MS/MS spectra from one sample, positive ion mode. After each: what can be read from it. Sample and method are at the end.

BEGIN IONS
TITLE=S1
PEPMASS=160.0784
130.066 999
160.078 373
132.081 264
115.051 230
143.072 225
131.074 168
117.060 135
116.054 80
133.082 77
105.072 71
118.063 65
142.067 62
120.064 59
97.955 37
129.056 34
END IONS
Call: [M+H]+ of C10H9NO; best candidate, uncertain: quinolin-4-ylmethanol, OCc1ccnc2ccccc12. Class: Quinolines and derivatives. Confidence 0.59. RT = 0.5 min.
Peak assignments: 105.072: C8H9+ loss of C2HNO; 130.066: C9H8N+ loss of CH2O; 132.081: C9H10N+ loss of CO; 142.067: C10H8N+ loss of H2O
Candidates for C10H9NO [M+H]+, with the chance of each: quinolin-4-ylmethanol, OCc1ccnc2ccccc12: 0.59; other: 0.41

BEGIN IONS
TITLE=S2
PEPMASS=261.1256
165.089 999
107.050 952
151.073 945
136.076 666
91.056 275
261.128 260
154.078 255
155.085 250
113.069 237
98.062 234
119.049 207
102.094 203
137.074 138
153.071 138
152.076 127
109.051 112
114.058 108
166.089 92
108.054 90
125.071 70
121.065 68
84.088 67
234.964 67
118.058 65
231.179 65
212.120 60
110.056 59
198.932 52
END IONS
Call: Ion formula C14H17N2O3+; adduct and structure open. Confidence 0.97. RT = 1.5 min.
Peak assignments: 91.056: C7H7+ loss of C7H10N2O3; 98.062: C5H8NO+ loss of C9H9NO2; 107.050: C7H7O+ loss of C7H10N2O2; 119.049: C8H7O+ loss of C6H10N2O2; 121.065: C8H9O+ loss of C6H8N2O2; 125.071: C6H9N2O+ loss of C8H8O2; 136.076: C8H10NO+ loss of C6H7NO2; 153.071: C12H9+ loss of C2H8N2O3; 155.085: C12H11+ loss of C2H6N2O3

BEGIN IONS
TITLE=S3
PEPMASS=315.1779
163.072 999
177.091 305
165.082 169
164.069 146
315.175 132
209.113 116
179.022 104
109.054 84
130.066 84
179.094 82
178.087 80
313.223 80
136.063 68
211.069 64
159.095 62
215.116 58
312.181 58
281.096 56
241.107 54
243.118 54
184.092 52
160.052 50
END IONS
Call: Ion formula probably C12H23N6O4+. This ion alone may not settle the call. Confidence 0.70. RT = 2.4 min.
Peak assignments: 130.066: C9H8N+ loss of C3H15N5O4; 136.063: C5H6N5+ loss of C7H17NO4; 209.113: C8H13N6O+ loss of C4H10O3; 241.107: C8H13N6O3+ loss of C4H10O; 243.118: C8H15N6O3+ loss of C4H8O; 315.175: C12H23N6O4+ precursor

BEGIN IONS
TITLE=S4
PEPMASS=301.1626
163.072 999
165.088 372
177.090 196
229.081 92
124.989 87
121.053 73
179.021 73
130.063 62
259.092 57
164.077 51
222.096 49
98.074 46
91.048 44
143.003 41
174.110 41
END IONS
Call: Likely formula C11H20N6O4 ([M+H]+, ion C11H21N6O4+). A better scan would help confirm this. Confidence 0.83. RT = 2.4 min.
Candidates, with the chance of each: COCNc1nc(N(CO)COC)nc(N(CO)COC)n1 as [M+H-H2O]+: 0.15; COCNc1nc(NC(C)=O)nc(N(COC)COC)n1 as [M+H]+: 0.06; COCN(CO)c1nc(NCO)nc(N(COC)COC)n1 as [M+H-H2O]+: 0.05; COCNc1nc(N(C)COC)nc(N(C=O)COC)n1 as [M+H]+: 0.03; other: 0.71

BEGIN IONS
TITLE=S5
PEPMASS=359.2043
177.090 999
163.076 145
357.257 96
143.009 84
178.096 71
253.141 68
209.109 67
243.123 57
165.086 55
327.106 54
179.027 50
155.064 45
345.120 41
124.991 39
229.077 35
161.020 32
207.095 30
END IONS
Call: Tentatively COCN(CO)c1nc(N(COC)COC)nc(N(COC)COC)n1 or a related isomer (C14H28N6O6, [M+H-H2O]+). A better scan would help confirm this. Confidence 0.69. RT = 2.5 min.
Peak assignments: 143.009: C4H3N2O4+; 163.076: C10H11O2+ loss of C4H16N6O3; 253.141: C10H17N6O2+ loss of C4H10O3
Candidates for C14H28N6O6 [M+H-H2O]+, with the chance of each: COCN(CO)c1nc(N(COC)COC)nc(N(COC)COC)n1: 0.27; other: 0.73

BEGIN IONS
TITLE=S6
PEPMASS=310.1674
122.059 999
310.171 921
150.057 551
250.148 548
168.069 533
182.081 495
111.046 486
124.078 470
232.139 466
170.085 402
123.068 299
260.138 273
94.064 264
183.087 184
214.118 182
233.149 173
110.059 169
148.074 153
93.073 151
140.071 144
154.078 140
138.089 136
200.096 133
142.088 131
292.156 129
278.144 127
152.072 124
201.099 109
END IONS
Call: Mass differences fit H2O to 292.156. By mass alone: 111.046 C6H7O2+. RT = 2.7 min

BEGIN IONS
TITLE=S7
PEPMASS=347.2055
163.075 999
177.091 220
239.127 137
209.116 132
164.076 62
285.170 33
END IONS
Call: [M+H]+ of C13H26N6O5; best candidate, uncertain: COCNc1nc(N(COC)COC)nc(N(COC)COC)n1. Class: Triazines. Confidence 0.69. RT = 2.8 min.
Candidates for C13H26N6O5 [M+H]+, with the chance of each: COCNc1nc(N(COC)COC)nc(N(COC)COC)n1: 0.69; other: 0.31

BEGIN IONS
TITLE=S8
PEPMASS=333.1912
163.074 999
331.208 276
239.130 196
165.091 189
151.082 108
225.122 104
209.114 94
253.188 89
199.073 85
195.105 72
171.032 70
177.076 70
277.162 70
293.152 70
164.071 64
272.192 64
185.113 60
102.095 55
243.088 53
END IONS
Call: Likely formula C12H24N6O5 ([M+H]+, ion C12H25N6O5+). A better scan would help confirm this. Confidence 0.91. RT = 2.8 min.
Peak assignments: 164.071: C9H10NO2+ loss of C3H15N5O3; 185.113: C6H13N6O+ loss of C6H12O4; 199.073: C8H11N2O4+ loss of C4H14N4O; 209.114: C7H17N2O5+ loss of C5H8N4; 277.162: C9H21N6O4+ loss of C3H4O
Candidates for C12H24N6O5 [M+H]+, with the chance of each: COCN(COC)c1nc(NCO)nc(N(COC)COC)n1: 0.42; COCNc1nc(N(CO)COC)nc(N(COC)COC)n1: 0.27; other: 0.31

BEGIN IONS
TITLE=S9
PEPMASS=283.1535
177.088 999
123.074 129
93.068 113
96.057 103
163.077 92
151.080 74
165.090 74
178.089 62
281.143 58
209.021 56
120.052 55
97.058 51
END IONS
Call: Unknown. RT = 3.1 min

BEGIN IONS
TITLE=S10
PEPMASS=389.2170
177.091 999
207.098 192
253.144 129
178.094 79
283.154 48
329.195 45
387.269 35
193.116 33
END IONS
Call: Likely formula C15H28N6O6 ([M+H]+, ion C15H29N6O6+). Confidence 0.85. RT = 3.5 min.
Peak assignments: 177.091: C11H13O2+; 283.154: C11H19N6O3+ loss of C4H10O3; 329.195: C13H25N6O4+ loss of C2H4O2
Candidates for C15H28N6O6 [M+H]+, with the chance of each: COCN(COC)c1nc(N(COC)COC)nc(N2COC(C)OC2)n1: 0.10; COCN(COC)c1nc(N(COC)COC)nc(N(COC)C(C)=O)n1 (in silico): 0.03; other: 0.87

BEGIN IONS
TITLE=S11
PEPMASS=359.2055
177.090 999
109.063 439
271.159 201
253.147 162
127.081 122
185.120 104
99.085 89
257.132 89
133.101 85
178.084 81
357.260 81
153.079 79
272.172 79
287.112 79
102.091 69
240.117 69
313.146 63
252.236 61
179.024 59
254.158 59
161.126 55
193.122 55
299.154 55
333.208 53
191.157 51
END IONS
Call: Ion formula probably C14H27N6O5+. This ion alone may not settle the call. Confidence 0.53. RT = 3.6 min.
Peak assignments: 102.091: C5H12NO+; 109.063: C2H9N2O3+; 133.101: C10H13+; 272.172: C11H22N5O3+ loss of C3H5NO2; 287.112: C9H15N6O5+ loss of C5H12

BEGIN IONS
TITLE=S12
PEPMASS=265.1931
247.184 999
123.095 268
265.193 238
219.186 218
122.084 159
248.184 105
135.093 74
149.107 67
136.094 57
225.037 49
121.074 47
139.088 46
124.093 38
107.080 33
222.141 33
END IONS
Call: Mass differences fit CH2O2 to 219.186. Ranked ion formulas (unconfirmed): C13H30O3P+ (score 0.41, explains 51%). RT = 3.8 min

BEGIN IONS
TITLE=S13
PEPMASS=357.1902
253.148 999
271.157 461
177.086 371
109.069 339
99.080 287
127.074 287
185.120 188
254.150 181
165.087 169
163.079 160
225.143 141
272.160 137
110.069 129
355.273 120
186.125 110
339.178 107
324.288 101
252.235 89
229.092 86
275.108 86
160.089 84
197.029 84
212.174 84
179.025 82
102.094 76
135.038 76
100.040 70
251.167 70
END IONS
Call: Mass differences fit H2O to 339.178, C5H8O4 to 225.143. By mass alone: 100.040 C4H6NO2+. RT = 3.8 min

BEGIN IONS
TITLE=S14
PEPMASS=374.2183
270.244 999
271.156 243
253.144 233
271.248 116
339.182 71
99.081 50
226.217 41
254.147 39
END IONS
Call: Ion formula probably C18H32NO7+. Confidence 0.66. RT = 4.3 min.
Peak assignments: 99.081: C6H11O+; 226.217: C14H28NO+ loss of C4H4O6; 253.144: C14H21O4+ loss of C4H11NO3; 271.156: C14H23O5+ loss of C4H9NO2; 339.182: C18H27O6+ loss of H2O + NH3

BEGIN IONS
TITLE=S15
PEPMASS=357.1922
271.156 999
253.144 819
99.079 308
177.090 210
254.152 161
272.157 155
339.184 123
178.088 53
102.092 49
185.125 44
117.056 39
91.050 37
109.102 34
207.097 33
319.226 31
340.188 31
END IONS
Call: Ranked ion formulas (unconfirmed): C17H30N2O4P+ (score 0.16, explains 89%). RT = 4.6 min

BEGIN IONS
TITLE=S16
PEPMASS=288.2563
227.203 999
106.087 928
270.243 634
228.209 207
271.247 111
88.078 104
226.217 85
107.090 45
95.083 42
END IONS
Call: Tentatively Lauryl diethanolamide, CCCCCCCCCCCC(=O)N(CCO)CCO or a related isomer (C16H33NO3, [M+H]+). Confidence 0.68. RT = 4.7 min.
Peak assignments: 106.087: C4H12NO2+ loss of C12H22O; 226.217: C14H28NO+ loss of C2H6O2; 227.203: C14H27O2+ loss of C2H7NO; 270.243: C16H32NO2+ loss of H2O
Candidates for C16H33NO3 [M+H]+, with the chance of each: Lauryl diethanolamide, CCCCCCCCCCCC(=O)N(CCO)CCO: 0.68; other: 0.32

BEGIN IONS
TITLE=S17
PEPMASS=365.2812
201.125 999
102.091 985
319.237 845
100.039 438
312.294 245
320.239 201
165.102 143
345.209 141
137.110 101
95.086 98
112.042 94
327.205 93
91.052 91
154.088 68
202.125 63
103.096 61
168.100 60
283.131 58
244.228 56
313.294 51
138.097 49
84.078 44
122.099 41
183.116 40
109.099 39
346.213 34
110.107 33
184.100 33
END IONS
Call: Mass differences fit C2H6O to 319.237. Ranked ion formulas (unconfirmed): C21H37N2O3+ (score 0.43, explains 56%). RT = 4.9 min

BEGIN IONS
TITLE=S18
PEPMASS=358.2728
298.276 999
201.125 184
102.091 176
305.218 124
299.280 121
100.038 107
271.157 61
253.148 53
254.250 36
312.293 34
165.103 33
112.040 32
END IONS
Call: Ranked ion formulas (unconfirmed): C18H36N3O4+ (score 0.21, explains 66%); C23H36NO2+ (score 0.13, explains 62%). RT = 4.9 min

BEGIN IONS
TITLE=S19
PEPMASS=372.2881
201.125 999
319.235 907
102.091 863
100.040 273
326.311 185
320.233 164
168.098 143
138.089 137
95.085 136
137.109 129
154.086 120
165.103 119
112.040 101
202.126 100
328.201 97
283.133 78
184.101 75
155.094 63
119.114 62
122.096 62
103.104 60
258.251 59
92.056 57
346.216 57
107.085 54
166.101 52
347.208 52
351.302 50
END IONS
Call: By mass alone: 137.109 C8H13N2+, 112.040 C5H6NO2+, 100.040 C4H6NO2+. Ranked ion formulas (unconfirmed): C19H38N3O4+ (score 0.26, explains 82%). RT = 5.1 min

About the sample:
Organism listed for the study: Actinomyces
Acquired on: micrOTOF-Q II
Treatment: co-culture of two strains
Project: Marine Actinos including LomC and Lym standards
